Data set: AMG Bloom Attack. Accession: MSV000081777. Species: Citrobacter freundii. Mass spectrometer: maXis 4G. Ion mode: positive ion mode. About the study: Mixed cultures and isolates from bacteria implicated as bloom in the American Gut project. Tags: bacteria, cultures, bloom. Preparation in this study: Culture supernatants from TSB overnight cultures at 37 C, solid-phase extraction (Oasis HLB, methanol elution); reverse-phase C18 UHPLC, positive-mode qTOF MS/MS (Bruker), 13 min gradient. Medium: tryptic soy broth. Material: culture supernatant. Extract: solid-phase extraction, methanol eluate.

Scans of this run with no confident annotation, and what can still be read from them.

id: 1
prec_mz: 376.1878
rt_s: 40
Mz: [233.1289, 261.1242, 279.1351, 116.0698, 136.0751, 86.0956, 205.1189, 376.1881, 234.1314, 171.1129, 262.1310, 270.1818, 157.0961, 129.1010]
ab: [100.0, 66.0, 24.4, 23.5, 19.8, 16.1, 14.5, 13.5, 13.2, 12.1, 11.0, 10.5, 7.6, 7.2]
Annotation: Likely Pro-Tyr-Pro, O=C(NC(Cc1ccc(O)cc1)C(=O)N1CCCC1C(=O)O)C1CCCN1 or a close isomer (C19H25N3O5, [M+H]+). Confidence 0.72.
Fragment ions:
  86.0956 C5H12N+
  116.0698 C5H10NO2+
  129.1010 C6H13N2O+
  136.0751 C8H10NO+
  157.0961 C7H13N2O2+
  171.1129 C8H15N2O2+
  205.1189 C8H17N2O4+ (loss of C11H9NO)
  233.1289 C13H17N2O2+ (loss of C6H9NO3)
  261.1242 C14H17N2O3+ (loss of C5H9NO2)
  279.1351 C14H19N2O4+ (loss of C5H7NO)
  376.1881 C19H26N3O5+ (precursor)
Ranked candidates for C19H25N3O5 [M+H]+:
  72% Pro-Tyr-Pro, O=C(NC(Cc1ccc(O)cc1)C(=O)N1CCCC1C(=O)O)C1CCCN1
  28% none of these

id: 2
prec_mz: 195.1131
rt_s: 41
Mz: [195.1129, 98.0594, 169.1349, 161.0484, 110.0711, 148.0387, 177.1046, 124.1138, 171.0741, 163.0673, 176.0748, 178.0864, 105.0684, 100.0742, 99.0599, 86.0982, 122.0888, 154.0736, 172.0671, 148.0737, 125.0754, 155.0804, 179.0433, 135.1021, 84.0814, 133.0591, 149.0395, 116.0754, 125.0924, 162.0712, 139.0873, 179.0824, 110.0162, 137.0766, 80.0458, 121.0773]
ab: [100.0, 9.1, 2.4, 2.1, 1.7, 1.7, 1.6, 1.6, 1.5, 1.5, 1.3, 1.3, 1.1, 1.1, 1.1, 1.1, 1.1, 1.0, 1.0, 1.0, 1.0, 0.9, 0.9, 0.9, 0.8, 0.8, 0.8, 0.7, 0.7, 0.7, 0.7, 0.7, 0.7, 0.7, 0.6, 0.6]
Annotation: Best ion formula, uncertain: C10H15N2O2+.

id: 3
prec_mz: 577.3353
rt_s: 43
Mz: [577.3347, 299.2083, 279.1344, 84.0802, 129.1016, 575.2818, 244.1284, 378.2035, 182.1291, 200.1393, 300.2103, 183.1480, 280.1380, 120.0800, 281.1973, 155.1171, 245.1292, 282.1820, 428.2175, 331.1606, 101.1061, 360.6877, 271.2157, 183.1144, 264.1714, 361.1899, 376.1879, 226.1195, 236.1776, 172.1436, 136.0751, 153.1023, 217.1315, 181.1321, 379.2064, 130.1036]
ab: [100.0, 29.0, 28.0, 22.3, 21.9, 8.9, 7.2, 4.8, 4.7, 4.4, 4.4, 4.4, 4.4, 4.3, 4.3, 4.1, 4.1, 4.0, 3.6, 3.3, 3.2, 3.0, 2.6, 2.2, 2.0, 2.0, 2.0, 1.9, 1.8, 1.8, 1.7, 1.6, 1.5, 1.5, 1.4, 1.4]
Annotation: Likely formula C28H44N6O7 ([M+H]+, ion C28H45N6O7+). Confidence 0.80.
Fragment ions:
  84.0802 C5H10N+
  101.1061 C5H13N2+
  120.0800 C8H10N+
  129.1016 C6H13N2O+
  136.0751 C8H10NO+
  153.1023 C8H13N2O+
  155.1171 C8H15N2O+
  172.1436 C8H18N3O+
  181.1321 C10H17N2O+
  182.1291 C9H16N3O+
  183.1480 C10H19N2O+
  200.1393 C9H18N3O2+
  244.1284 C10H18N3O4+
  245.1292 C14H17N2O2+
  271.2157 C18H27N2+
  331.1606 C13H23N4O6+
  361.1899 C18H25N4O4+
  376.1879 C19H26N3O5+
  378.2035 C19H28N3O5+ (loss of C9H17N3O2)
  428.2175 C23H30N3O5+ (loss of C5H15N3O2)
  577.3347 C28H45N6O7+ (precursor)

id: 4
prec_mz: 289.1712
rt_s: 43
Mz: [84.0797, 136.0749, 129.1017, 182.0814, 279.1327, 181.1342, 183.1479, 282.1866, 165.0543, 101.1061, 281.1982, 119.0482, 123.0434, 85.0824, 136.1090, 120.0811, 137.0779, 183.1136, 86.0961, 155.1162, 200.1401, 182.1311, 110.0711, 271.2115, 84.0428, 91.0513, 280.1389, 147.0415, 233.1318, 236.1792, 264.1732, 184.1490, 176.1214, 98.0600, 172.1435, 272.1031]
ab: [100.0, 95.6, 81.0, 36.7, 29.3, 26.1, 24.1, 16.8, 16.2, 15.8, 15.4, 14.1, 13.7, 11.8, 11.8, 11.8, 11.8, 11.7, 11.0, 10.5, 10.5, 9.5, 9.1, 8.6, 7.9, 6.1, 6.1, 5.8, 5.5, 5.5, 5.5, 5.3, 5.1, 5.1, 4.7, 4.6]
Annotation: By mass alone: 120.0811 C8H10N+, 101.1061 C5H13N2+, 86.0961 C5H12N+, 84.0797 C5H10N+.

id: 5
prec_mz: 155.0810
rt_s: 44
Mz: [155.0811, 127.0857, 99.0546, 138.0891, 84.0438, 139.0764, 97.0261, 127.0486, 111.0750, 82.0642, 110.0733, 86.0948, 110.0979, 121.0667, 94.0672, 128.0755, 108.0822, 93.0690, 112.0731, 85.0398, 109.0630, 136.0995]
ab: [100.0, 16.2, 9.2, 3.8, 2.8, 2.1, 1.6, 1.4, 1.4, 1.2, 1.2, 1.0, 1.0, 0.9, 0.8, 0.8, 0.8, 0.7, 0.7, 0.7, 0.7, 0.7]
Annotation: Likely formula C7H10N2O2 ([M+H]+, ion C7H11N2O2+). Confidence 0.83.
Fragment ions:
  82.0642 C5H8N+ (loss of C2H3NO2)
  84.0438 C4H6NO+ (loss of C3H5NO)
  85.0398 C3H5N2O+ (loss of C4H6O)
  99.0546 C4H7N2O+ (loss of C3H4O)
  127.0486 C5H7N2O2+ (loss of C2H4)
  127.0857 C6H11N2O+ (loss of CO)
  155.0811 C7H11N2O2+ (precursor)

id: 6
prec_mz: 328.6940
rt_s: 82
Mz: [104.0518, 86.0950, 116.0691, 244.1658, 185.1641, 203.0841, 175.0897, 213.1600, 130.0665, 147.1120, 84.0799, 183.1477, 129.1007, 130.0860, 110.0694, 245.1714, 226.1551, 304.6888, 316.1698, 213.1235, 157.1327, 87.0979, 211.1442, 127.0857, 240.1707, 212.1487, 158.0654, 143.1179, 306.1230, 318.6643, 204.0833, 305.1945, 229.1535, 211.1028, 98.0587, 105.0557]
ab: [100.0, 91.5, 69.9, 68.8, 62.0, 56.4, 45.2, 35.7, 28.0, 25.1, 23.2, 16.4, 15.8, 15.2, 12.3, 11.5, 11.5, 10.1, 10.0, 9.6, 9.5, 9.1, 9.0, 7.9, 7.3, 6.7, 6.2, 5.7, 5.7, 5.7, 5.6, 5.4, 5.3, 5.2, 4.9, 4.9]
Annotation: By mass alone: 116.0691 C5H10NO2+, 86.0950 C5H12N+, 84.0799 C5H10N+.

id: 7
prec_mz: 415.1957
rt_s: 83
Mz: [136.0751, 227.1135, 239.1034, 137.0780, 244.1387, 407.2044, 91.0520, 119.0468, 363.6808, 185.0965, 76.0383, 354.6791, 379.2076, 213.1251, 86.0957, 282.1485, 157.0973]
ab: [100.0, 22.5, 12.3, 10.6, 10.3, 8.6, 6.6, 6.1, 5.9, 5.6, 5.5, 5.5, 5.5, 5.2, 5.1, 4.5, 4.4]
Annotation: By mass alone: 86.0957 C5H12N+, 76.0383 C2H6NO2+.

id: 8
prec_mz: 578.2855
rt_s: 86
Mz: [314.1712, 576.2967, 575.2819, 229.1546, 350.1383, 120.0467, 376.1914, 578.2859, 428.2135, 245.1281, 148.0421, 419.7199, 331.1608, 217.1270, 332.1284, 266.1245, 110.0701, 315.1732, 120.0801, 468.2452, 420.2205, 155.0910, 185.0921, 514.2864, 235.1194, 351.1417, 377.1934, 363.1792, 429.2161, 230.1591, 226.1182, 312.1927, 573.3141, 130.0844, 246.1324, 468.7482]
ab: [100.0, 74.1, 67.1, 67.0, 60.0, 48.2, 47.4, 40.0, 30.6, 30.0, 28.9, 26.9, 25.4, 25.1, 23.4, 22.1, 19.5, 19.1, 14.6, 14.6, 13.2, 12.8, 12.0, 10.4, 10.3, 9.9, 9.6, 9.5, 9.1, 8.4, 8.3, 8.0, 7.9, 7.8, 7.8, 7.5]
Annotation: Likely formula C24H43N5O9S ([M+H]+, ion C24H44N5O9S+). Confidence 0.83.
Fragment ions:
  110.0701 C5H8N3+
  120.0467 C4H10NOS+
  120.0801 C8H10N+
  148.0421 C5H10NO2S+
  155.0910 C6H11N4O+
  185.0921 C8H13N2O3+
  226.1182 C10H16N3O3+
  229.1546 C11H21N2O3+
  245.1281 C14H17N2O2+
  332.1284 C13H22N3O5S+
  350.1383 C13H24N3O6S+
  578.2859 C24H44N5O9S+ (precursor)
Ranked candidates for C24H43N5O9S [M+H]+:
  7% CC(C)CC(NC(=O)C1CCCN1C(=O)C(CCS(C)=O)NC(=O)C(NC(=O)C(N)C(C)O)C(C)O)C(=O)O (in silico)
  3% CCC(C)C(NC(=O)C1CCCN1C(=O)C(CCS(C)=O)NC(=O)C(NC(=O)C(N)C(C)O)C(C)O)C(=O)O (in silico)
  90% none of these

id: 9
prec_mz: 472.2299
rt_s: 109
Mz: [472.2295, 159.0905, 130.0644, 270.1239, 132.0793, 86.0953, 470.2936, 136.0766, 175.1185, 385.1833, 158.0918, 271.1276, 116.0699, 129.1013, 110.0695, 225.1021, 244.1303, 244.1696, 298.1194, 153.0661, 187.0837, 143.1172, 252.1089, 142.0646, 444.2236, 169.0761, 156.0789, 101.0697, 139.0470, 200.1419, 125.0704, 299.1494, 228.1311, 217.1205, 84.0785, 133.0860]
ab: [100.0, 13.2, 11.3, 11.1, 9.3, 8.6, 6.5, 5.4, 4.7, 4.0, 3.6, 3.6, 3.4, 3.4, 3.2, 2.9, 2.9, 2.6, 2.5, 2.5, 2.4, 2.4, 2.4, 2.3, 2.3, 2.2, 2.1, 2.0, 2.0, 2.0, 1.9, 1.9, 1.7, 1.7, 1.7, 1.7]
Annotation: Likely formula C22H29N7O5 ([M+H]+, ion C22H30N7O5+). Confidence 0.86.
Fragment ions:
  86.0953 C5H12N+
  101.0697 C4H9N2O+
  110.0695 C5H8N3+
  116.0699 C5H10NO2+
  125.0704 C6H9N2O+
  129.1013 C6H13N2O+
  130.0644 C9H8N+
  132.0793 C9H10N+
  136.0766 C8H10NO+
  142.0646 C10H8N+
  143.1172 C7H15N2O+
  153.0661 C7H9N2O2+
  156.0789 C11H10N+
  158.0918 C6H12N3O2+
  159.0905 C10H11N2+
  169.0761 C11H9N2+
  175.1185 C6H15N4O2+
  200.1419 C14H18N+
  225.1021 C14H13N2O+
  228.1311 C5H18N5O5+
  244.1696 C16H22NO+
  252.1089 C10H14N5O3+
  270.1239 C15H16N3O2+
  299.1494 C16H19N4O2+ (loss of C6H11N3O3)
  385.1833 C20H25N4O4+ (loss of C2H5N3O)
  472.2295 C22H30N7O5+ (precursor)
Ranked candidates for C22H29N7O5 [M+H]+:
  46% NC(N)=NCCCC(NC(=O)C(Cc1c[nH]c2ccccc12)NC(=O)C1CCC(=O)N1)C(=O)O
  54% none of these

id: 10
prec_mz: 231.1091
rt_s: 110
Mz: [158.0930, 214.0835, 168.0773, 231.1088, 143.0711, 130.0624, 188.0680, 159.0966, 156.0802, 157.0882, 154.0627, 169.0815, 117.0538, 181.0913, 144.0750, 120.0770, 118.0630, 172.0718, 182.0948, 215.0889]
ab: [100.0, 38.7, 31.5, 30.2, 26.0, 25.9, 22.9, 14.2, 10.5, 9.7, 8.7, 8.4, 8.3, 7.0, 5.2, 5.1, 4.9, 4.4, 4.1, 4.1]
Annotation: Mass differences fit NH3 to 214.0835.

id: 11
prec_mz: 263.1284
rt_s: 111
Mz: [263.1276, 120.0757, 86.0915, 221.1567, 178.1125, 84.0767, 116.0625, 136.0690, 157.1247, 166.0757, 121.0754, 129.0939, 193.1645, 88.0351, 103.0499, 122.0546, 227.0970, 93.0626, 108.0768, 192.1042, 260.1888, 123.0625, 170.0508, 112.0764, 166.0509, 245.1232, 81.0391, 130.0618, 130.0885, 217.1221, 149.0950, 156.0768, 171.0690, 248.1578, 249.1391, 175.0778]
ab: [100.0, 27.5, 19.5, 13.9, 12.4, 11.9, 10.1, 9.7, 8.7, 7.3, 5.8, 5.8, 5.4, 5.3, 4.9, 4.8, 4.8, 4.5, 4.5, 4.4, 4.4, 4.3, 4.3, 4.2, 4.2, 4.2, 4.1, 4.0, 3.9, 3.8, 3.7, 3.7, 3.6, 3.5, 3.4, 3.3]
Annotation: Best ion formula, uncertain: C15H19O4+. The call may need more than this one scan.

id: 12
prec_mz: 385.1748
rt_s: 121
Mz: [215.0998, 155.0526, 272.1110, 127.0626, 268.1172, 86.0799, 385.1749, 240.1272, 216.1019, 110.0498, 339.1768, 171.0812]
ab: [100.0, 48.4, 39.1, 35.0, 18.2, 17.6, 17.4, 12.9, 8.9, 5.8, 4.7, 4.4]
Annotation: Best ion formula, uncertain: C19H26N2NaO5+. Another ion of the same compound would help confirm this. Confidence 0.66.
Fragment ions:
  171.0812 C12H11O+
  385.1749 C19H26N2NaO5+ (precursor)

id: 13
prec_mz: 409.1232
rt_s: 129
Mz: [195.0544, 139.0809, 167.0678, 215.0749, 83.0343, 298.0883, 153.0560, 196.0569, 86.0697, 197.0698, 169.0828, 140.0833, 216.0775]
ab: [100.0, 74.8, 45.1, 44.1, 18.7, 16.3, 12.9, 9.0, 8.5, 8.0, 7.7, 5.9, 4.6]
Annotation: By mass alone: 86.0697 C3H8N3+. Candidate ion formulas, none certain: C12H22N6O8P+ 0.20.

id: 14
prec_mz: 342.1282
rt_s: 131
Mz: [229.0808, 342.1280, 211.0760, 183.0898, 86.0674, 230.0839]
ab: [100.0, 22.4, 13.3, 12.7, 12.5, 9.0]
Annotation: Candidate ion formulas, none certain: C18H20N3O2S+ 0.47.

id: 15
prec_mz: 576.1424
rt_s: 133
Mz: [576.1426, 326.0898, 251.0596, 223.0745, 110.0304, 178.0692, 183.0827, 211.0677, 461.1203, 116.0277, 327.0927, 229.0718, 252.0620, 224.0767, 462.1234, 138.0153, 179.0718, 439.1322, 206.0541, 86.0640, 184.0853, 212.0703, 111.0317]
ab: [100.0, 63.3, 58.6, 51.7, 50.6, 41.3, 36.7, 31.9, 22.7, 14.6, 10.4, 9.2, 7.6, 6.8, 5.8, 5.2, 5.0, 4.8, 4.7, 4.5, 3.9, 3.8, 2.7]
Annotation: Unknown.
